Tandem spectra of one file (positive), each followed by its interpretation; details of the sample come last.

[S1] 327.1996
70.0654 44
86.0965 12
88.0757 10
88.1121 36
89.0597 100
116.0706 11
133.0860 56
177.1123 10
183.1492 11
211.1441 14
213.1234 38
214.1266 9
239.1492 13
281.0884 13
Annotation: Fragments with one fitting formula: 116.0706 C5H10NO2+, 89.0597 C4H9O2+, 88.1121 C5H14N+, 88.0757 C4H10NO+, 86.0965 C5H12N+, 70.0654 C4H8N+. No formula scored well. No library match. Retention 0.7 min.

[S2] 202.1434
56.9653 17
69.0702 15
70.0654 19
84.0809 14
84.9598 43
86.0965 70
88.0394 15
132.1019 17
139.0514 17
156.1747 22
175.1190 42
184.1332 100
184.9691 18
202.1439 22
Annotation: Likely formula C10H19NO3 ([M+H]+, ion C10H20NO3+). Retention 0.8 min.
Peak assignments: m/z 69.0702 C5H9+; m/z 70.0654 C4H8N+; m/z 84.0809 C5H10N+; m/z 86.0965 C5H12N+; m/z 88.0394 C3H6NO2+; m/z 132.1019 C6H14NO2+; m/z 184.1332 C10H18NO2+; m/z 202.1439 precursor

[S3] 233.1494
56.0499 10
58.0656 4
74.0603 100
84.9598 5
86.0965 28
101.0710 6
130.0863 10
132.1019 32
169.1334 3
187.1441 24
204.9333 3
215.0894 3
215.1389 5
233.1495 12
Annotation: Likely formula C10H20N2O4 ([M+H]+, ion C10H21N2O4+). Retention 0.6 min.
Peak assignments: m/z 56.0499 C3H6N+; m/z 74.0603 C3H8NO+; m/z 86.0965 C5H12N+; m/z 101.0710 C4H9N2O+; m/z 130.0863 C6H12NO2+; m/z 132.1019 C6H14NO2+; m/z 187.1441 C9H19N2O2+; m/z 215.1389 C10H19N2O3+; m/z 233.1495 precursor
Possible structures for C10H20N2O4 [M+H]+ (probability): Threonylleucine, CC(C)CC(NC(=O)C(N)C(C)O)C(=O)O (30%); Thr-Ile, CCC(C)C(NC(=O)C(N)C(C)O)C(=O)O (10%); none of these (60%)

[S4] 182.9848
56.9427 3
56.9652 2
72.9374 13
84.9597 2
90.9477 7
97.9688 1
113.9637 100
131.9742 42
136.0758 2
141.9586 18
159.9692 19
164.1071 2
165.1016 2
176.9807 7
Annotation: Likely inorganic or metal-containing ion. Retention 0.6 min.

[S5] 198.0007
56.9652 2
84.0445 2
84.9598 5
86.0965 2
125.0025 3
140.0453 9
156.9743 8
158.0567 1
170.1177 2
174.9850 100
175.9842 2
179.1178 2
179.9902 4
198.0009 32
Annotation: Likely inorganic or metal-containing ion. A better scan would help confirm this. Retention 0.7 min.

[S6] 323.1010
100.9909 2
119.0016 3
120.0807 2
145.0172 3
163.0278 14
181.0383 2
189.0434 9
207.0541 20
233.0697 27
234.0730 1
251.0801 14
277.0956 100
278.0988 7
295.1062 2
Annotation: Likely metal adduct ion. Retention 0.6 min.

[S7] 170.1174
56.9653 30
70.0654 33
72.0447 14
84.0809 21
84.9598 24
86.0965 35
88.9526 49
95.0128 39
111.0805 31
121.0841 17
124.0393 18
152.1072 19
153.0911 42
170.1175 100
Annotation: The ion is C9H16NO2+. Retention 0.5 min.
Peak assignments: m/z 70.0654 C4H8N+; m/z 72.0447 C3H6NO+; m/z 84.0809 C5H10N+; m/z 86.0965 C5H12N+; m/z 111.0805 C7H11O+; m/z 152.1072 C9H14NO+; m/z 153.0911 C9H13O2+; m/z 170.1175 precursor

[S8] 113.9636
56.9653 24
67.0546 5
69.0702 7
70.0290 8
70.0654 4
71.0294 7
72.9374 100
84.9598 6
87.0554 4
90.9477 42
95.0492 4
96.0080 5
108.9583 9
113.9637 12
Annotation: Likely iron adduct ion: FeC2H4NO+. Retention 0.7 min.

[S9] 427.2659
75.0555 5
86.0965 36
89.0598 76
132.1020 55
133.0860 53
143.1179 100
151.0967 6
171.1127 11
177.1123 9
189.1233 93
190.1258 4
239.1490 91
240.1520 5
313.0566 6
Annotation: Fragments with one fitting formula: 143.1179 C7H15N2O+, 132.1020 C6H14NO2+, 89.0598 C4H9O2+, 86.0965 C5H12N+. No formula scored well. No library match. Retention 0.6 min.

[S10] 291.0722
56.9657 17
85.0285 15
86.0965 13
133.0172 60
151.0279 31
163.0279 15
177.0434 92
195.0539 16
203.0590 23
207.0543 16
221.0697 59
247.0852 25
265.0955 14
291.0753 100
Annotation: Likely calcium adduct ion: CaC8H20O7Na+. Retention 0.6 min.

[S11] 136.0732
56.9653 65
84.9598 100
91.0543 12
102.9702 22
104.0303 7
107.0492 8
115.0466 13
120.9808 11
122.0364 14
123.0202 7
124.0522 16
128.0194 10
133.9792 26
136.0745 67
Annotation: Ion formula probably C6H11NNaO+. Another ion of the same compound would help confirm this. Much of the strong signal is not assigned to this ion. Retention 0.9 min.

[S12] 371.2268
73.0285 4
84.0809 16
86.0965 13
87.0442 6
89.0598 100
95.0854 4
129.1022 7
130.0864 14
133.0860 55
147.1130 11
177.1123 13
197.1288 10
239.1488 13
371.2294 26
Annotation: Fragments with one fitting formula: 147.1130 C6H15N2O2+, 130.0864 C6H12NO2+, 89.0598 C4H9O2+, 87.0442 C4H7O2+, 86.0965 C5H12N+, 84.0809 C5H10N+. No formula scored well. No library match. Retention 0.7 min.

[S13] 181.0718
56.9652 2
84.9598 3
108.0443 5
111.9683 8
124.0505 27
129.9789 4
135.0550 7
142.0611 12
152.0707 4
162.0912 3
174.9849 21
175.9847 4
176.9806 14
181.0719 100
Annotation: Likely formula C7H8N4O2 ([M+H]+, ion C7H9N4O2+). Retention 0.9 min.

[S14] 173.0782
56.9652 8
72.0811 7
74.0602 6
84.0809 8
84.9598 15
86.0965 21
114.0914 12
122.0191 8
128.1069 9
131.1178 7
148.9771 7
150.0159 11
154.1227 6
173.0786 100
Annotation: No formula scored well. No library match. Retention 0.6 min.

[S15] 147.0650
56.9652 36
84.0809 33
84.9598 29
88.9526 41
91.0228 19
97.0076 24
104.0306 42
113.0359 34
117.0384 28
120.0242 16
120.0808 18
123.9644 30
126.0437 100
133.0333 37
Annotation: Fragments with one fitting formula: 84.0809 C5H10N+. No formula scored well. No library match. Retention 0.9 min.

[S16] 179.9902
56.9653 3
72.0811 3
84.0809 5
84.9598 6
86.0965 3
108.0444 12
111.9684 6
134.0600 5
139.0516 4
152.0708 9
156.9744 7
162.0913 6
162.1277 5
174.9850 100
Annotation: Likely inorganic or metal-containing ion. A better scan would help confirm this. Retention 0.7 min.

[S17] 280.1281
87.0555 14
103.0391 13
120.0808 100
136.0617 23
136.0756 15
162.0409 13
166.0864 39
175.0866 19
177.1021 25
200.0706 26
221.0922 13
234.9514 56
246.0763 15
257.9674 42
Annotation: Tentatively asparaginyl-phenylalanine, NC(=O)CC(N)C(=O)NC(Cc1ccccc1)C(=O)O or a related isomer (C13H17N3O4, [M+H]+). Retention 0.9 min.
Peak assignments: m/z 87.0555 C3H7N2O+; m/z 103.0391 C4H7O3+; m/z 120.0808 C8H10N+; m/z 136.0756 C8H10NO+; m/z 166.0864 C9H12NO2+; m/z 175.0866 C10H11N2O+; m/z 200.0706 C12H10NO2+; m/z 221.0922 C11H13N2O3+
Possible structures for C13H17N3O4 [M+H]+ (probability): asparaginyl-phenylalanine, NC(=O)CC(N)C(=O)NC(Cc1ccccc1)C(=O)O (51%); none of these (49%)

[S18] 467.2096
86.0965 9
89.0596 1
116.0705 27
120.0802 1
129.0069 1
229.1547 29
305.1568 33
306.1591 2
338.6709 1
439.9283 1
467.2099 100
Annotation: Precursor loses C6H10O5 to 305.1568. Fragments with one fitting formula: 116.0705 C5H10NO2+, 86.0965 C5H12N+. No formula scored well. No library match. Retention 0.9 min.

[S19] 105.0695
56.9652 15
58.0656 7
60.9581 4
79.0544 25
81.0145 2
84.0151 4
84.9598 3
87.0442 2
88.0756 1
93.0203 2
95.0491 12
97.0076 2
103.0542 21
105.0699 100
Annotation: The ion is C8H9+. Retention 0.8 min.

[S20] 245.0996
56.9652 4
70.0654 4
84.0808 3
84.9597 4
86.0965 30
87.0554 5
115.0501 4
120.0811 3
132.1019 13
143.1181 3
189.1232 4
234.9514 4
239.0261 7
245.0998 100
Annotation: Fragments with one fitting formula: 120.0811 C8H10N+, 115.0501 C4H7N2O2+, 87.0554 C3H7N2O+, 86.0965 C5H12N+, 84.0808 C5H10N+, 70.0654 C4H8N+. No formula scored well. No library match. Retention 0.9 min.

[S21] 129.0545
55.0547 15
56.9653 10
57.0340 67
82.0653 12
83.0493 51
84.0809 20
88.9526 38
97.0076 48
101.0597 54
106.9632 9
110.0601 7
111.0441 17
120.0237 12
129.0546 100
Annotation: Precursor loses H2O to 111.0441, CO to 101.0597, CH2O2 to 83.0493, C2H2O3 to 55.0547. Fragments with one fitting formula: 111.0441 C6H7O2+, 101.0597 C5H9O2+, 83.0493 C5H7O+, 57.0340 C3H5O+, 55.0547 C4H7+. No formula scored well. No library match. Retention 0.8 min.

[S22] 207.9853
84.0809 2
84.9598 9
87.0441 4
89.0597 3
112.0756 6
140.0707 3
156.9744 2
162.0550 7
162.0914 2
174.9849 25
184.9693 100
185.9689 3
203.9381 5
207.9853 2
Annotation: Likely inorganic or metal-containing ion. Retention 0.7 min.

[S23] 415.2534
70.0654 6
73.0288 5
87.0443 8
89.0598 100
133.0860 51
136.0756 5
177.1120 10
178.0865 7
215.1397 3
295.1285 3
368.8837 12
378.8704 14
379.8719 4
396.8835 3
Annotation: [M+H]+ of C18H38O10; probably Nonaethylene glycol, OCCOCCOCCOCCOCCOCCOCCOCCOCCO or a near isomer. Likely class: Organooxygen compounds. Retention 0.7 min.
Peak assignments: m/z 73.0288 C3H5O2+; m/z 87.0443 C4H7O2+; m/z 89.0598 C4H9O2+
Possible structures for C18H38O10 [M+H]+ (probability): Nonaethylene glycol, OCCOCCOCCOCCOCCOCCOCCOCCOCCO (42%); none of these (58%)

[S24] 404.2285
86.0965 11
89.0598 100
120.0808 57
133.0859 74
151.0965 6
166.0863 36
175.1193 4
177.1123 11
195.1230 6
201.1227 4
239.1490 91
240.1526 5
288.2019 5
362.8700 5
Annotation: Fragments with one fitting formula: 120.0808 C8H10N+, 89.0598 C4H9O2+, 86.0965 C5H12N+. Ranked ion formulas (unconfirmed): C19H34NO8+ 0.42. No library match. Retention 0.6 min.

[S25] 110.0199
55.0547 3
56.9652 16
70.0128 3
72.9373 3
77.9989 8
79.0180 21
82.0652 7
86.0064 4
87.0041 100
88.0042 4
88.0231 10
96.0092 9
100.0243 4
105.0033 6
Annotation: Likely magnesium adduct ion: MgC2H4N3O+. A better scan would help confirm this. Retention 0.7 min.

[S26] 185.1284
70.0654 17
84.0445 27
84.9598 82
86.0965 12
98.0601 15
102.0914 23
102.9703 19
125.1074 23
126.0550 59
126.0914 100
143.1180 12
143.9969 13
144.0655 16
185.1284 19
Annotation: Likely formula C9H16N2O2 ([M+H]+, ion C9H17N2O2+). Retention 0.6 min.
Peak assignments: m/z 70.0654 C4H8N+; m/z 84.0445 C4H6NO+; m/z 86.0965 C5H12N+; m/z 98.0601 C5H8NO+; m/z 102.0914 C5H12NO+; m/z 125.1074 C7H13N2+; m/z 126.0550 C6H8NO2+; m/z 126.0914 C7H12NO+; m/z 143.1180 C7H15N2O+; m/z 185.1284 precursor
Possible structures for C9H16N2O2 [M+H]+ (probability): N-(4-acetamidobutyl)prop-2-enamide, C=CC(=O)NCCCCNC(C)=O (in silico) (9%); N-[3-(2-oxopyrrolidin-1-yl)propyl]acetamide, CC(=O)NCCCN1CCCC1=O (4%); none of these (87%)

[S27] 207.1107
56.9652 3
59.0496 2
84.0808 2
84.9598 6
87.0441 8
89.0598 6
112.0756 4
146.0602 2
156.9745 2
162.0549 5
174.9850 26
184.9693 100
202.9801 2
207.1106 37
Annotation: The ion is C9H16N2NaO2+. Another ion of the same compound would help confirm this. Much of the strong signal is not assigned to this ion. Retention 0.6 min.

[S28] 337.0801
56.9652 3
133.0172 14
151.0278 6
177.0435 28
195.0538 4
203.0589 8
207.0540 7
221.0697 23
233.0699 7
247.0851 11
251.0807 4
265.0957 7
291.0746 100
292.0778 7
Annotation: Likely metal adduct ion. Retention 0.6 min.

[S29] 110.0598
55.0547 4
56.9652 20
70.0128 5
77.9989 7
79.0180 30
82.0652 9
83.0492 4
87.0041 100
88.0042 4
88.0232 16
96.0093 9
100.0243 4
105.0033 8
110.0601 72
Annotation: Ion formula probably C6H8NO+. A better scan would help confirm this. Much of the strong signal is not assigned to this ion. Retention 0.9 min.

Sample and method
Organism: Homo sapiens
Mass spectrometer: Q Exactive
Study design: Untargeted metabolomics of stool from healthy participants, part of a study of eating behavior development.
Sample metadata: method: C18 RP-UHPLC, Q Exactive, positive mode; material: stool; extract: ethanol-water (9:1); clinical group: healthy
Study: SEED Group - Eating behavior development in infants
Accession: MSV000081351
